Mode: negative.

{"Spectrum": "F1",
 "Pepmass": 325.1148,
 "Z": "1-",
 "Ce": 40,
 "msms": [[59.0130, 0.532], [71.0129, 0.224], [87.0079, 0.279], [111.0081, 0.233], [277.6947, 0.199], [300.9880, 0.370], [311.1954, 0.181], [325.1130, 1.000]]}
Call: Likely formula C12H22O10 ([M-H]-, ion C12H21O10-). Estimated probability 0.74. Observed at 2.1 min.
Structure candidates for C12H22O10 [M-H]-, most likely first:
- Neohesperidose, CC1OC(OC2C(O)OC(CO)C(O)C2O)C(O)C(O)C1O: 0.44
- Robinose, CC1OC(OCC2OC(O)C(O)C(O)C2O)C(O)C(O)C1O: 0.06
- CC(O)C1OC(OC2C(O)C(O)OC(CO)C2O)C(O)C1O: 0.05
- not listed: 0.45
Peaks:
- 325.1130: C12H21O10- precursor
- 111.0081: C5H3O3-
- 87.0079: C3H3O3-
- 71.0129: C3H3O2-
- 59.0130: C2H3O2-

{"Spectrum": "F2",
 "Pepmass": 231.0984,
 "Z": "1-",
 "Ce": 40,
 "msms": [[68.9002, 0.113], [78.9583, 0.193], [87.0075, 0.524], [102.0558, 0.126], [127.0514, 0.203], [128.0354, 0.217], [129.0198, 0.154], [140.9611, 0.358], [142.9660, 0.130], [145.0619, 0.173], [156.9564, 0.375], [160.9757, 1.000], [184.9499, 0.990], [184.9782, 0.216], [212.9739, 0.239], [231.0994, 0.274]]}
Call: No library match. No confident formula. The spectrum may be mixed. Observed at 2.1 min.

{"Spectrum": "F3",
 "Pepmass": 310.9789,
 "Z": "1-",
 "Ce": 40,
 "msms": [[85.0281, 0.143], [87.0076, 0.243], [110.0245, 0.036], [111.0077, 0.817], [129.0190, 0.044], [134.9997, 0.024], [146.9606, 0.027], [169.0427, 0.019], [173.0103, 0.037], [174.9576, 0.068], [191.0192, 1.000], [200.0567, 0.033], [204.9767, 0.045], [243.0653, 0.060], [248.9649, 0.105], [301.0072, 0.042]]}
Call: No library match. Tentative formulas, best first: C10H8BrN4O3- (score 0.38, explains 66%). The spectrum may be mixed. Observed at 2.1 min.

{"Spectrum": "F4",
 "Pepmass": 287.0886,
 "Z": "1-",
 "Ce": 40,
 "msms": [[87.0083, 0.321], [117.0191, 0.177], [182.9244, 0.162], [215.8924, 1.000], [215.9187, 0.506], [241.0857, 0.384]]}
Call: Best ion formula, uncertain: C11H15N2O7-. A better scan would help confirm this. Much of the strong signal is not assigned to this ion. Observed at 2.2 min.

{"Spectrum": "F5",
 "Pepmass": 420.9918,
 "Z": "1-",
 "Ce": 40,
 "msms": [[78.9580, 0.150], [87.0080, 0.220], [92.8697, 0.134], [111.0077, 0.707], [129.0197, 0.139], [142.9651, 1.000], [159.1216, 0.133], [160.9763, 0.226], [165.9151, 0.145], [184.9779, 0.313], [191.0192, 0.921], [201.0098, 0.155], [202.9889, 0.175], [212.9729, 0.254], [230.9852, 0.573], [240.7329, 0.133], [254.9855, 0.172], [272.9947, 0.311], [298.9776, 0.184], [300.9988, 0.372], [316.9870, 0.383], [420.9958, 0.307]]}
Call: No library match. No confident formula. Observed at 2.1 min.

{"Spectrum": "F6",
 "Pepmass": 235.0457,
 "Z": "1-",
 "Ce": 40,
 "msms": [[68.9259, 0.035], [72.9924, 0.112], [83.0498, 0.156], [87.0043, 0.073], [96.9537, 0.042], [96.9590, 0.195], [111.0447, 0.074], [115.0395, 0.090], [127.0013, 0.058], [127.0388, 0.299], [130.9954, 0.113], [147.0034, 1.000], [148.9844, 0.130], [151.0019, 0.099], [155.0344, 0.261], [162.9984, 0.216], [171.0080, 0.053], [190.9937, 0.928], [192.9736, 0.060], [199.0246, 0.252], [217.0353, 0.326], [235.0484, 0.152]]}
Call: Best ion formula, uncertain: C8H11O8-. The spectrum may be mixed. Observed at 2.1 min.

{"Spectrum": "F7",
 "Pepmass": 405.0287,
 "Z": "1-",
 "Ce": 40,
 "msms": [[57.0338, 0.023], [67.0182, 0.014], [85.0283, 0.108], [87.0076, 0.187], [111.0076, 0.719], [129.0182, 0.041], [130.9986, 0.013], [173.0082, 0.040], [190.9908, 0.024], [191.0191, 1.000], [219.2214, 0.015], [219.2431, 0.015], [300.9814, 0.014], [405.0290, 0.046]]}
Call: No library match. Tentative formulas, best first: C18H13O9S- (score 0.68, explains 64%). If right, neutral C18H14O9S, [M-H]-. Assuming C18H13O9S-: main product ions: 191.0191 C6H7O7-, 173.0082 C6H5O6-, 129.0182 C5H5O4-, 111.0076 C5H3O3-, 87.0076 C3H3O3-, 85.0283 C4H5O2-. Observed at 2.1 min.

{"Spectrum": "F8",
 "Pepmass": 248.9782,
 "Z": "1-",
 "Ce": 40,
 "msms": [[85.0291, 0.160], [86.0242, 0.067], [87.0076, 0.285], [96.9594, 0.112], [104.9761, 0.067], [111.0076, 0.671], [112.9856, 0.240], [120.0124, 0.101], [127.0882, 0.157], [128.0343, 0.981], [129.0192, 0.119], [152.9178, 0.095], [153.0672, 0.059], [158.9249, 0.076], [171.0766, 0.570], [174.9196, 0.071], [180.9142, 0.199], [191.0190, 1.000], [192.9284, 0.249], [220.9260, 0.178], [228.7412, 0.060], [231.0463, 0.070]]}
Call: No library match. No confident formula. The spectrum may be mixed. Observed at 2.1 min.

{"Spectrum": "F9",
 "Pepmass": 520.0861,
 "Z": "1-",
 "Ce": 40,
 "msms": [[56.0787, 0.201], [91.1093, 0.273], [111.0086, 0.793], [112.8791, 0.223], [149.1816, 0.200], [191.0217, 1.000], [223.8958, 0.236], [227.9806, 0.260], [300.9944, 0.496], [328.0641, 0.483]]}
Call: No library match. Tentative formulas, best first: C19H23NO14P- (score 0.87, explains 62%). If right, neutral C19H24NO14P, [M-H]-. Assuming C19H23NO14P-: fragment formulas: 300.9944 C7H10O11P-, 111.0086 C5H3O3-. Observed at 2.1 min.

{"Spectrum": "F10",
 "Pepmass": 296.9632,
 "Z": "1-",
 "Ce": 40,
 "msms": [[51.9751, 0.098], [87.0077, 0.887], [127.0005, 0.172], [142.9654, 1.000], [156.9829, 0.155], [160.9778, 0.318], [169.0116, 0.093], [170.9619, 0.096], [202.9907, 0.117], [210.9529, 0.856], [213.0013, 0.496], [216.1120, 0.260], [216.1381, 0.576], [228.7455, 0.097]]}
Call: Likely inorganic or metal-containing ion. Estimated probability 0.80. The spectrum may be mixed. Observed at 2.1 min.

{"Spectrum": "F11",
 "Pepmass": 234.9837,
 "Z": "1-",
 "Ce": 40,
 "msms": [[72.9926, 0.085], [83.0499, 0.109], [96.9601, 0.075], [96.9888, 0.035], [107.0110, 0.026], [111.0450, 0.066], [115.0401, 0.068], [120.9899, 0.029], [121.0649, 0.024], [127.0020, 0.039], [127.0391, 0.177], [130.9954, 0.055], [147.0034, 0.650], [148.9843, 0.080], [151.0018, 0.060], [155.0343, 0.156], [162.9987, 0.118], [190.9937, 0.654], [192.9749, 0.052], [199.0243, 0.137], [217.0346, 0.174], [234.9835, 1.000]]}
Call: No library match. No confident formula. Precursor loses CO2 to 190.9937. Observed at 2.2 min.

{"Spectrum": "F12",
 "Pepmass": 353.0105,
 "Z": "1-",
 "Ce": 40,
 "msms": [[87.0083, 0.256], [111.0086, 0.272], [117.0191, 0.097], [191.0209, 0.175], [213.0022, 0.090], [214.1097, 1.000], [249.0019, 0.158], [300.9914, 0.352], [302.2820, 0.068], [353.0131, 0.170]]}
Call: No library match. No confident formula. Observed at 2.1 min.

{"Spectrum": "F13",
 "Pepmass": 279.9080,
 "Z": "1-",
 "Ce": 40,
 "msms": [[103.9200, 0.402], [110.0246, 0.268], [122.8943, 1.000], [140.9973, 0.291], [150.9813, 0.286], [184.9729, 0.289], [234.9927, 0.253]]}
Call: Likely inorganic or metal-containing ion. Estimated probability 0.65. The spectrum may be mixed. Observed at 2.1 min.

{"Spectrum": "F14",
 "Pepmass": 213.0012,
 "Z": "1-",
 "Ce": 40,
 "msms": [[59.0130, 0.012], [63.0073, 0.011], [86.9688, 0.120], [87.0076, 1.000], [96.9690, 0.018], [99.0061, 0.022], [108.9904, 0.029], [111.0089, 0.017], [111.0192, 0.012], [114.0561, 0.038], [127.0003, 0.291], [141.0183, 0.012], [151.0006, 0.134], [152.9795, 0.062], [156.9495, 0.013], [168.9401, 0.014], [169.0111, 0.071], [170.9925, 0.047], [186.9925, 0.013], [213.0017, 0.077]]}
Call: [M+Na-2H]- of C6H8O7, probably Citric acid, O=C(O)CC(O)(CC(=O)O)C(=O)O. Another ion of the same compound would help confirm this. Estimated probability 0.79. Observed at 2.1 min.
Peaks:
- 213.0017: C6H6NaO7- precursor
- 169.0111: C5H6NaO5- (CO2 lost)
- 152.9795: C4H2NaO5- (C2H4O2 lost)
- 151.0006: C5H4NaO4- (CH2O3 lost)
- 127.0003: C3H4NaO4- (C3H2O3 lost)
- 87.0076: C3H3O3- (C3H3NaO4 lost)
- 86.9688: NaO4- (C6H6O3 lost)

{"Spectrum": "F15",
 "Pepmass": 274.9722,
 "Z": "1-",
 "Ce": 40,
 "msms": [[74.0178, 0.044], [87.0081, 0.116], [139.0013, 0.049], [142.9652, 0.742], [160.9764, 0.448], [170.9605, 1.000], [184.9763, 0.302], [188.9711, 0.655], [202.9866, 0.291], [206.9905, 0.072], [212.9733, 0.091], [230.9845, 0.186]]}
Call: Likely inorganic or metal-containing ion. Estimated probability 0.80. Observed at 2.2 min.

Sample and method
Organism: Triticum aestivum
Instrument: Thermo Q Exactive HF-X Orbitrap
Study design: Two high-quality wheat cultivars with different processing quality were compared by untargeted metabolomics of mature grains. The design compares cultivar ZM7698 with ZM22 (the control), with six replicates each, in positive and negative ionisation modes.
Material: grain
Extract: 80% methanol
Method: negative polarity, C18
Strain: Zhoumai 22
Run details: sample source: wheat grains
Dataset: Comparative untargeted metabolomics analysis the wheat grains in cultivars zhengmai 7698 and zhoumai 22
